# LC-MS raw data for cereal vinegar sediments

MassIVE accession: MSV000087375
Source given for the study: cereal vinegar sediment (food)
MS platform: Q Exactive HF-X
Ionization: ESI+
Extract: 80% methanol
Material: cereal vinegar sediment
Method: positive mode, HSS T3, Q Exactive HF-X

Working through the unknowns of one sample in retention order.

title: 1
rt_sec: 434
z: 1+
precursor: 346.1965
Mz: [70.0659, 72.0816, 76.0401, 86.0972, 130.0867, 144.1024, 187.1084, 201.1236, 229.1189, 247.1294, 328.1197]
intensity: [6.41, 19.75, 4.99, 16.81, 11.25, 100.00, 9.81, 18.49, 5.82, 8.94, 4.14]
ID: Likely formula C15H27N3O6 ([M+H]+, ion C15H28N3O6+). A better scan would help confirm this.
Fragment ions: 247.1294 C10H19N2O5+ (C5H9NO lost) | 229.1189 C10H17N2O4+ | 201.1236 C9H17N2O3+ | 187.1084 C8H15N2O3+ | 144.1024 C7H14NO2+ | 130.0867 C6H12NO2+ | 86.0972 C5H12N+ | 76.0401 C2H6NO2+ | 72.0816 C4H10N+ | 70.0659 C4H8N+

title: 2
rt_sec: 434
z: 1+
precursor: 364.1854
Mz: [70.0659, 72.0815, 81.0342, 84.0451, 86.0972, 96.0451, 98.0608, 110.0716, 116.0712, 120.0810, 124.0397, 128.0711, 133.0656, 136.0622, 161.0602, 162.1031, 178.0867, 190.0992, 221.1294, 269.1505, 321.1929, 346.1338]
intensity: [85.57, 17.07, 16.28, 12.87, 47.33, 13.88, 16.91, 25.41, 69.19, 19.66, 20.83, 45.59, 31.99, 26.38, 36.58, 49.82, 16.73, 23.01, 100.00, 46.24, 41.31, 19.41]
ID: Formula candidates: C18H26N3O5+, score 0.68. If right, neutral C18H25N3O5, [M+H]+. Assuming C18H26N3O5+: assigned ions: 269.1505 C13H21N2O4+, 221.1294 C12H17N2O2+, 190.0992 C10H12N3O+, 178.0867 C10H12NO2+, 162.1031 C9H12N3+, 161.0602 C10H9O2+, 133.0656 C9H9O+, 128.0711 C6H10NO2+, 124.0397 C6H6NO2+, 120.0810 C8H10N+, 116.0712 C5H10NO2+, 110.0716 C5H8N3+, 98.0608 C5H8NO+, 96.0451 C5H6NO+, 86.0972 C5H12N+, 84.0451 C4H6NO+, 81.0342 C5H5O+, 72.0815 C4H10N+, 70.0659 C4H8N+.

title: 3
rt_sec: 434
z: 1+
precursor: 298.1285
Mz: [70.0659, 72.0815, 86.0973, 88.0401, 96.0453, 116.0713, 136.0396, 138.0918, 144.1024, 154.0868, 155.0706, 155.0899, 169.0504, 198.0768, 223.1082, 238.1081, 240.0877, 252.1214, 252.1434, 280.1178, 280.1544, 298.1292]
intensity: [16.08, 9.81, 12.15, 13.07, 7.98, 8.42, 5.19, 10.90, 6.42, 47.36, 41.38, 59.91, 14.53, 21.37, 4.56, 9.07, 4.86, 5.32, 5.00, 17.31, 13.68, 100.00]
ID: Ion formula probably C14H20NO6+.
Fragment ions: 298.1292 C14H20NO6+ (precursor) | 240.0877 C11H14NO5+ (C3H6O lost) | 238.1081 C12H16NO4+ (C2H4O2 lost) | 198.0768 C9H12NO4+ | 169.0504 C8H9O4+ | 155.0706 C8H11O3+ | 154.0868 C8H12NO2+ | 144.1024 C7H14NO2+ | 138.0918 C8H12NO+ | 136.0396 C7H6NO2+ | 116.0713 C5H10NO2+ | 96.0453 C5H6NO+ | 88.0401 C3H6NO2+ | 86.0973 C5H12N+ | 72.0815 C4H10N+ | 70.0659 C4H8N+

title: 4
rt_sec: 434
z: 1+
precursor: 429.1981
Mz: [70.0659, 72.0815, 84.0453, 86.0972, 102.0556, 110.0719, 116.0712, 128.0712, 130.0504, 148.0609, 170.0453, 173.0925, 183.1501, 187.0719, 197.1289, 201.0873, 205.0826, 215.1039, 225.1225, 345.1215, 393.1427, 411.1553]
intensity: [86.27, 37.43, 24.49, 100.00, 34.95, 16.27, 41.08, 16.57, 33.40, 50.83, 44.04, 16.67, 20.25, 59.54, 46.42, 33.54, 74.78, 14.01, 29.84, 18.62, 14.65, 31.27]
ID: Formula candidates: C18H29N4O8+, score 0.16. Small ions: 173.0925 C7H13N2O3+, 130.0504 C5H8NO3+, 128.0712 C6H10NO2+, 116.0712 C5H10NO2+, 110.0719 C5H8N3+, 102.0556 C4H8NO2+, 86.0972 C5H12N+, 84.0453 C4H6NO+, 72.0815 C4H10N+, 70.0659 C4H8N+. Often a marker: 110.0719 (histidine immonium), 86.0972 (leucine or isoleucine immonium), 84.0453 (glutamate or glutamine fragment); isomers are possible.

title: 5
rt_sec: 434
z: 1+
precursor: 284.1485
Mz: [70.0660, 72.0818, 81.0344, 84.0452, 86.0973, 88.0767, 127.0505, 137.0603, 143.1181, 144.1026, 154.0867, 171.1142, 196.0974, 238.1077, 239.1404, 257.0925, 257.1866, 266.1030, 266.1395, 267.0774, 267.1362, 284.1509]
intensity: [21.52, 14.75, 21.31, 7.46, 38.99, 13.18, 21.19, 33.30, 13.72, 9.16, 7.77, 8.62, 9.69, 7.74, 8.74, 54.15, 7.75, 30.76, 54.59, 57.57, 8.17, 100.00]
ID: Ion formula probably C14H22NO5+. A better scan would help confirm this.
Fragment ions: 284.1509 C14H22NO5+ (precursor) | 266.1395 C14H20NO4+ (H2O lost) | 238.1077 C12H16NO4+ (C2H6O lost) | 196.0974 C10H14NO3+ (C4H8O2 lost) | 154.0867 C8H12NO2+ | 144.1026 C7H14NO2+ | 137.0603 C8H9O2+ | 88.0767 C4H10NO+ | 86.0973 C5H12N+ | 84.0452 C4H6NO+ | 81.0344 C5H5O+ | 72.0818 C4H10N+ | 70.0660 C4H8N+

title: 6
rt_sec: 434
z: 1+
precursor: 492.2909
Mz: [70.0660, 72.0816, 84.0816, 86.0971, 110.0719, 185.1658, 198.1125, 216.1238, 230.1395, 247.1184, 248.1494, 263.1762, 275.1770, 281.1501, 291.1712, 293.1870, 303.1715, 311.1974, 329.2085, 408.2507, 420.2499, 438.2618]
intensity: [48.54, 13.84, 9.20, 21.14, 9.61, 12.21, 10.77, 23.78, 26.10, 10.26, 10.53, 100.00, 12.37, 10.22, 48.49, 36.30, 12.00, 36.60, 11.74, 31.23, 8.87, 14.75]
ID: Likely formula C22H41N3O9 ([M+H]+, ion C22H42N3O9+).
Fragment ions: 438.2618 C22H36N3O6+ (3 H2O lost) | 420.2499 C22H34N3O5+ (H8O4 lost) | 408.2507 C21H34N3O5+ (CH8O4 lost) | 329.2085 C16H29N2O5+ | 311.1974 C16H27N2O4+ | 263.1762 C15H23N2O2+ | 248.1494 C11H22NO5+ | 247.1184 C11H19O6+ | 230.1395 C11H20NO4+ | 216.1238 C10H18NO4+ | 198.1125 C10H16NO3+ | 185.1658 C10H21N2O+ | 110.0719 C5H8N3+ | 86.0971 C5H12N+ | 84.0816 C5H10N+ | 72.0816 C4H10N+ | 70.0660 C4H8N+
Chance of each structure for C22H41N3O9 [M+H]+: CC(C)CC(NC(=O)C(NCC(=O)C(O)C(O)C(O)CO)C(C)C)C(=O)NC(C(=O)O)C(C)C (in silico) (0.12) | something else (0.88)

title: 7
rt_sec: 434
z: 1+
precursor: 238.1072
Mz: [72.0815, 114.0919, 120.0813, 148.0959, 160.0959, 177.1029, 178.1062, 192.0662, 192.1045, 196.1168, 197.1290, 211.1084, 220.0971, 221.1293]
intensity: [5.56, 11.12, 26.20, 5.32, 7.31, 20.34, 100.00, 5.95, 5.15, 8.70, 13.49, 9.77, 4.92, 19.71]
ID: The ion is C12H16NO4+. A better scan would help confirm this.

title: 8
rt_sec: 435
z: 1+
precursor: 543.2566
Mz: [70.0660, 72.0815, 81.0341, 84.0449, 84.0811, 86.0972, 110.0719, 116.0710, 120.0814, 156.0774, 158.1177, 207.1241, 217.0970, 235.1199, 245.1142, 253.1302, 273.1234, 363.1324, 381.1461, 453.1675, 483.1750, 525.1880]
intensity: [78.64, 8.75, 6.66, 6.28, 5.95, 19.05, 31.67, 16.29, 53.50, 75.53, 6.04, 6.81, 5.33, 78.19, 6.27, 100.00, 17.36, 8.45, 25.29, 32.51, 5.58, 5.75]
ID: Small ions: 156.0774 C6H10N3O2+, 120.0814 C8H10N+, 116.0710 C5H10NO2+, 110.0719 C5H8N3+, 86.0972 C5H12N+, 84.0811 C5H10N+, 84.0449 C4H6NO+, 81.0341 C5H5O+, 72.0815 C4H10N+, 70.0660 C4H8N+. Often a marker: 120.0814 (phenylalanine immonium), 110.0719 (histidine immonium), 86.0972 (leucine or isoleucine immonium); isomers are possible.

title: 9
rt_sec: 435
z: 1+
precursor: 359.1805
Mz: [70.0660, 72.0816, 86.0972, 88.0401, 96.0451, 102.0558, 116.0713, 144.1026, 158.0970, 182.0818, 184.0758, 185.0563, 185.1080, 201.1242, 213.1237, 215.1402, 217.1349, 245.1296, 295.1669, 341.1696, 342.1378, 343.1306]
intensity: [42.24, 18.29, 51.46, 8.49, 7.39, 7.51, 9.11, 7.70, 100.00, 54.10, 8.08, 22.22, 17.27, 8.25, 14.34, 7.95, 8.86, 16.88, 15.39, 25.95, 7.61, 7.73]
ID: Ion formula probably C16H27N2O7+. This ion alone may not settle the call.
Fragment ions: 295.1669 C15H23N2O4+ (CH2O2 + H2O lost) | 245.1296 C14H17N2O2+ | 217.1349 C13H17N2O+ | 215.1402 C10H19N2O3+ | 213.1237 C10H17N2O3+ | 201.1242 C9H17N2O3+ | 185.1080 C12H13N2+ | 185.0563 C7H9N2O4+ | 184.0758 C12H10NO+ | 182.0818 C9H12NO3+ | 158.0970 C11H12N+ | 144.1026 C7H14NO2+ | 116.0713 C5H10NO2+ | 102.0558 C4H8NO2+ | 96.0451 C5H6NO+ | 88.0401 C3H6NO2+ | 86.0972 C5H12N+ | 72.0816 C4H10N+ | 70.0660 C4H8N+

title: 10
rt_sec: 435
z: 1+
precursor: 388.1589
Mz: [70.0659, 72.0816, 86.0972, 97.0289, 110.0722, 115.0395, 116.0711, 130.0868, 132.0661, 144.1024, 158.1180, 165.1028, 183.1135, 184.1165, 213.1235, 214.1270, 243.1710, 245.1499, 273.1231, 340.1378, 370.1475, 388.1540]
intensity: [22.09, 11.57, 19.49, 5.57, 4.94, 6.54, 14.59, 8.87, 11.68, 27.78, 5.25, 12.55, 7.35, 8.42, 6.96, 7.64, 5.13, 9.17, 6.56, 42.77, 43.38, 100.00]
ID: Small ions: 165.1028 C9H13N2O+, 158.1180 C8H16NO2+, 144.1024 C7H14NO2+, 132.0661 C5H10NO3+, 130.0868 C6H12NO2+, 116.0711 C5H10NO2+, 115.0395 C5H7O3+, 97.0289 C5H5O2+, 86.0972 C5H12N+, 72.0816 C4H10N+, 70.0659 C4H8N+. Often a marker: 86.0972 (leucine or isoleucine immonium), 70.0659 (proline immonium); isomers are possible.

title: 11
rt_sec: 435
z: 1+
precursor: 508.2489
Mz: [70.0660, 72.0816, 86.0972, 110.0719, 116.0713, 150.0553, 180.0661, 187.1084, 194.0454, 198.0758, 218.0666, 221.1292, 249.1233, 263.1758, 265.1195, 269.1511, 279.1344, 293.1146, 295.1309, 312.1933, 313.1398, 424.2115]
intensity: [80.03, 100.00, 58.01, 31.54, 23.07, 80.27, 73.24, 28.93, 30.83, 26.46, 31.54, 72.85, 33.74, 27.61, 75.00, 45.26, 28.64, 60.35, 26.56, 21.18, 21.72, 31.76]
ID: Small ions: 116.0713 C5H10NO2+, 110.0719 C5H8N3+, 86.0972 C5H12N+, 72.0816 C4H10N+, 70.0660 C4H8N+. Often a marker: 110.0719 (histidine immonium), 86.0972 (leucine or isoleucine immonium), 70.0660 (proline immonium); isomers are possible.

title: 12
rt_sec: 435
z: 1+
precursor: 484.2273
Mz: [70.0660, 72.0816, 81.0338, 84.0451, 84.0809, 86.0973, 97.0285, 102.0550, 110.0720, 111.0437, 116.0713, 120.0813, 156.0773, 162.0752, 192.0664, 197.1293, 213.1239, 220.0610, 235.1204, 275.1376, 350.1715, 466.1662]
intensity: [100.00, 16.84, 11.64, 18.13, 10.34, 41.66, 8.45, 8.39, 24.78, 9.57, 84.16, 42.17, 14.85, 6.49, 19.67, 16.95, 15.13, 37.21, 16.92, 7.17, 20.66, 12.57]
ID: Ion formula probably C22H34N3O9+.
Fragment ions: 350.1715 C17H24N3O5+ | 220.0610 C11H10NO4+ | 213.1239 C10H17N2O3+ | 197.1293 C10H17N2O2+ | 192.0664 C10H10NO3+ | 156.0773 C6H10N3O2+ | 120.0813 C8H10N+ | 116.0713 C5H10NO2+ | 111.0437 C6H7O2+ | 110.0720 C5H8N3+ | 102.0550 C4H8NO2+ | 97.0285 C5H5O2+ | 86.0973 C5H12N+ | 84.0809 C5H10N+ | 84.0451 C4H6NO+ | 81.0338 C5H5O+ | 72.0816 C4H10N+ | 70.0660 C4H8N+

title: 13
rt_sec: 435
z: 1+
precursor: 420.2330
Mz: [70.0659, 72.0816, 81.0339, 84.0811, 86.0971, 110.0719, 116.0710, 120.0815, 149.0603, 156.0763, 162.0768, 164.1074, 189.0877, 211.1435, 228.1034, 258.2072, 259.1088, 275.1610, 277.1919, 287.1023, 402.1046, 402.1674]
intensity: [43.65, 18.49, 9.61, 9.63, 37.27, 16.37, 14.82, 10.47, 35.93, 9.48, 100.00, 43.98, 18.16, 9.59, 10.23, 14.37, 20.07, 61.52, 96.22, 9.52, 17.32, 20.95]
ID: Ion formula probably C18H34N3O8+. This ion alone may not settle the call.
Fragment ions: 277.1919 C16H25N2O2+ | 275.1610 C12H23N2O5+ | 258.2072 C14H28NO3+ | 228.1034 C14H14NO2+ | 189.0877 C7H13N2O4+ | 164.1074 C10H14NO+ | 162.0768 C6H12NO4+ | 149.0603 C9H9O2+ | 120.0815 C8H10N+ | 116.0710 C5H10NO2+ | 110.0719 C5H8N3+ | 86.0971 C5H12N+ | 84.0811 C5H10N+ | 81.0339 C5H5O+ | 72.0816 C4H10N+ | 70.0659 C4H8N+

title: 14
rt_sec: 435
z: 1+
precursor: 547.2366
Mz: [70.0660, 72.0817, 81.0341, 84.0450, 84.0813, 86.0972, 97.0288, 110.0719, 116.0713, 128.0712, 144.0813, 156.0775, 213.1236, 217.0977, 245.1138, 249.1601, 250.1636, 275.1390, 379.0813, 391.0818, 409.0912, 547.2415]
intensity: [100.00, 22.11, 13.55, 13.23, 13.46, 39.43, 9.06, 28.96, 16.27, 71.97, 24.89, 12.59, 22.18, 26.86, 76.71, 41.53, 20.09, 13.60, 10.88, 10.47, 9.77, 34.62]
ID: Small ions: 156.0775 C6H10N3O2+, 144.0813 C10H10N+, 128.0712 C6H10NO2+, 116.0713 C5H10NO2+, 110.0719 C5H8N3+, 97.0288 C5H5O2+, 86.0972 C5H12N+, 84.0813 C5H10N+, 84.0450 C4H6NO+, 81.0341 C5H5O+, 72.0817 C4H10N+, 70.0660 C4H8N+. Often a marker: 110.0719 (histidine immonium), 86.0972 (leucine or isoleucine immonium), 70.0660 (proline immonium); isomers are possible.

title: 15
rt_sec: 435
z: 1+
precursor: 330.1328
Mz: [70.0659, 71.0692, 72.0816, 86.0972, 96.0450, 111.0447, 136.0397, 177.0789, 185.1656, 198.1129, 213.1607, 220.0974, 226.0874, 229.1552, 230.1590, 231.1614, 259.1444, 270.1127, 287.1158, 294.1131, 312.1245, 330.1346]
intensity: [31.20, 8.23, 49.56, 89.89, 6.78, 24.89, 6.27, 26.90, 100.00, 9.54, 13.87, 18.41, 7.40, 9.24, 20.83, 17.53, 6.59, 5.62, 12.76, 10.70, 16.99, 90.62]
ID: Neutral losses: H2O to 312.1245, 2 H2O to 294.1131. Small ions: 111.0447 C6H7O2+, 96.0450 C5H6NO+, 86.0972 C5H12N+, 72.0816 C4H10N+, 70.0659 C4H8N+. Often a marker: 86.0972 (leucine or isoleucine immonium), 70.0659 (proline immonium); isomers are possible.

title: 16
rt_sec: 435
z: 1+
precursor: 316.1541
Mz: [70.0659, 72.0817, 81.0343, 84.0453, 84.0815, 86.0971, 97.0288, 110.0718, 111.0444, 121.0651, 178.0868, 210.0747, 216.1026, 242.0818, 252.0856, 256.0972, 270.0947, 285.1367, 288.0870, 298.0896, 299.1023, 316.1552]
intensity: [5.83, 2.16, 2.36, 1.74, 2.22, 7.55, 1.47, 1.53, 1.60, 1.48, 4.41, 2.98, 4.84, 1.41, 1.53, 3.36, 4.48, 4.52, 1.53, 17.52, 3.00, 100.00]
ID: Ion formula probably C18H22NO4+. The call may need more than this one scan.
Fragment ions: 316.1552 C18H22NO4+ (precursor) | 285.1367 C17H19NO3+• | 256.0972 C15H14NO3+ (C3H8O lost) | 242.0818 C14H12NO3+ (C4H10O lost) | 216.1026 C13H14NO2+ | 178.0868 C10H12NO2+ | 121.0651 C8H9O+ | 111.0444 C6H7O2+ | 97.0288 C5H5O2+ | 86.0971 C5H12N+ | 84.0815 C5H10N+ | 84.0453 C4H6NO+ | 81.0343 C5H5O+ | 72.0817 C4H10N+ | 70.0659 C4H8N+

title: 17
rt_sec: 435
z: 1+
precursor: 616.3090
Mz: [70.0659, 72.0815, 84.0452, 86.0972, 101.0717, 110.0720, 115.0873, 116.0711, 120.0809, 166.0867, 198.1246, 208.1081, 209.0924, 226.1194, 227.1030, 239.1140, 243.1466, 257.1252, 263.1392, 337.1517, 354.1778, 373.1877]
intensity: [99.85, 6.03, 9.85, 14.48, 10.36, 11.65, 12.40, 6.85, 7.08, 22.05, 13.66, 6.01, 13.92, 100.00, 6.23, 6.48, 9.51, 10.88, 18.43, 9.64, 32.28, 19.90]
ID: [M+H]+ of C29H41N7O8; a weak lead is NC(=O)CCC(NC(=O)C1CCCN1)C(=O)NC(CCC(N)=O)C(=O)N1CCCC1C(=O)NC(Cc1ccccc1)C(=O)O or something close to it. Likely class: Polypeptides.
Fragment ions: 354.1778 C15H24N5O5+ | 337.1517 C15H21N4O5+ | 243.1466 C10H19N4O3+ | 227.1030 C10H15N2O4+ | 226.1194 C10H16N3O3+ | 209.0924 C10H13N2O3+ | 208.1081 C10H14N3O2+ | 198.1246 C9H16N3O2+ | 166.0867 C9H12NO2+ | 120.0809 C8H10N+ | 116.0711 C5H10NO2+ | 115.0873 C5H11N2O+ | 110.0720 C5H8N3+ | 101.0717 C4H9N2O+ | 86.0972 C5H12N+ | 84.0452 C4H6NO+ | 72.0815 C4H10N+ | 70.0659 C4H8N+

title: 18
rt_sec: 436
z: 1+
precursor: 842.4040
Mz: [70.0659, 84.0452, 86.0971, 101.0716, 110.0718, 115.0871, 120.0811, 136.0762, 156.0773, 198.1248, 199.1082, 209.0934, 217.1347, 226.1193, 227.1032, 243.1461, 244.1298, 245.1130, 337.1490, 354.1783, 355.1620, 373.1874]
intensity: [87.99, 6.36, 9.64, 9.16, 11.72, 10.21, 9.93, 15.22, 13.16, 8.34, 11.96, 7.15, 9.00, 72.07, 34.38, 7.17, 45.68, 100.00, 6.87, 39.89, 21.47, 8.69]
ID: Small ions: 156.0773 C6H10N3O2+, 136.0762 C8H10NO+, 120.0811 C8H10N+, 115.0871 C5H11N2O+, 110.0718 C5H8N3+, 101.0716 C4H9N2O+, 86.0971 C5H12N+, 84.0452 C4H6NO+, 70.0659 C4H8N+. Often a marker: 136.0762 (tyrosine immonium), 70.0659 (proline immonium); isomers are possible.

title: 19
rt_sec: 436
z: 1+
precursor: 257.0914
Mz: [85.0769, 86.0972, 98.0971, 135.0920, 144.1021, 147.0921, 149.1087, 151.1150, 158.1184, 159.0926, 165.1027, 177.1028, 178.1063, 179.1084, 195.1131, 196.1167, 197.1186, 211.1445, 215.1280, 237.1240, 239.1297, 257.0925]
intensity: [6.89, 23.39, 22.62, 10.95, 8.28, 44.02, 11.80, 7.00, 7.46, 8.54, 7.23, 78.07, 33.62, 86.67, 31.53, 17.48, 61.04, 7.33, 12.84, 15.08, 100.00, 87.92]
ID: Small ions: 165.1027 C9H13N2O+, 159.0926 C10H11N2+, 149.1087 C9H13N2+, 147.0921 C9H11N2+, 135.0920 C8H11N2+, 98.0971 C6H12N+, 86.0972 C5H12N+, 85.0769 C4H9N2+. Often a marker: 86.0972 (leucine or isoleucine immonium); isomers are possible.

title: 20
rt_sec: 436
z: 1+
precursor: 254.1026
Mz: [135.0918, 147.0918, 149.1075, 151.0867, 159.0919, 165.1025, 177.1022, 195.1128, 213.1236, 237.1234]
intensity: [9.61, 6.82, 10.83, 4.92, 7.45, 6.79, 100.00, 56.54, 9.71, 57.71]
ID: Ion formula probably C12H16NO5+. A better scan would help confirm this. Some main peaks are unassigned, so the spectrum may be mixed.

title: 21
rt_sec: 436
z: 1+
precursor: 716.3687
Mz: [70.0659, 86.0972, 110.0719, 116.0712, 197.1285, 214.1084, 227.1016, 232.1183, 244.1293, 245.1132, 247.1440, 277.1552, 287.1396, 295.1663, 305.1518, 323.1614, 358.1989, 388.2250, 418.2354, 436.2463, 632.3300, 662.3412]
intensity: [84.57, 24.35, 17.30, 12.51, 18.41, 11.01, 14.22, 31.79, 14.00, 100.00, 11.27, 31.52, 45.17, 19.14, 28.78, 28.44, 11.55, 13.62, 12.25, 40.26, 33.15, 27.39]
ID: Neutral losses: 3 H2O to 662.3412. Small ions: 116.0712 C5H10NO2+, 110.0719 C5H8N3+, 86.0972 C5H12N+, 70.0659 C4H8N+. Often a marker: 110.0719 (histidine immonium), 86.0972 (leucine or isoleucine immonium), 70.0659 (proline immonium); isomers are possible.

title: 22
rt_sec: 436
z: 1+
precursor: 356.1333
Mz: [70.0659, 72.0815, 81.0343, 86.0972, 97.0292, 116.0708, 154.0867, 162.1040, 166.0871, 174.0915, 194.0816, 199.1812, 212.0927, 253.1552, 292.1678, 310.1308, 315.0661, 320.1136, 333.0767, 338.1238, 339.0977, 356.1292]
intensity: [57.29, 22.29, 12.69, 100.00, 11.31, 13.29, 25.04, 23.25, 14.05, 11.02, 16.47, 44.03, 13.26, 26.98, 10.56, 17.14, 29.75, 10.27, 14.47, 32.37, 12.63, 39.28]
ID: Ion formula probably C16H22NO8+.
Fragment ions: 338.1238 C16H20NO7+ (H2O lost) | 320.1136 C16H18NO6+ (2 H2O lost) | 310.1308 C15H20NO6+ (CH2O2 lost) | 212.0927 C10H14NO4+ | 194.0816 C10H12NO3+ | 174.0915 C11H12NO+ | 166.0871 C9H12NO2+ | 162.1040 C11H14O+• | 154.0867 C8H12NO2+ | 116.0708 C5H10NO2+ | 97.0292 C5H5O2+ | 86.0972 C5H12N+ | 81.0343 C5H5O+ | 72.0815 C4H10N+ | 70.0659 C4H8N+
